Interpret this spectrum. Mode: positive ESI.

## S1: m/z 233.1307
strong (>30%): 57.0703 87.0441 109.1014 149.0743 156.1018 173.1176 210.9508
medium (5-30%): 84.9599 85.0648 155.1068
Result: Ion formula probably C10H21N2O2S+. The call may need more than this one scan. Estimated probability 0.79. It comes off at 3.8 min.
Annotated peaks: m/z 57.0703 C4H9+ (loss of C6H12N2O2S) | m/z 85.0648 C5H9O+ (loss of C5H12N2OS) | m/z 87.0441 C4H7O2+ (loss of C6H14N2S) | m/z 109.1014 C8H13+ (loss of C2H8N2O2S) | m/z 149.0743 C5H13N2OS+ (loss of C5H8O) | m/z 155.1068 C9H15O2+ (loss of CH6N2S) | m/z 156.1018 C8H14NO2+ (loss of C2H7NS)
Ranked candidates for C10H20N2O2S [M+H]+: CCC(C)C(=O)NCCC(=O)NCCS (in silico): 0.11 | not listed: 0.89

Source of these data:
Sample origin: Mus musculus
Mass spectrometer: Q Exactive
Preparation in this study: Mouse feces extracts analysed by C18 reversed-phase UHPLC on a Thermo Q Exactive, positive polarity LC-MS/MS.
Run details: genotype: Fpr1 knockout; material: feces; medium: normal chow diet
Title: SEED - Fpr1
Keywords: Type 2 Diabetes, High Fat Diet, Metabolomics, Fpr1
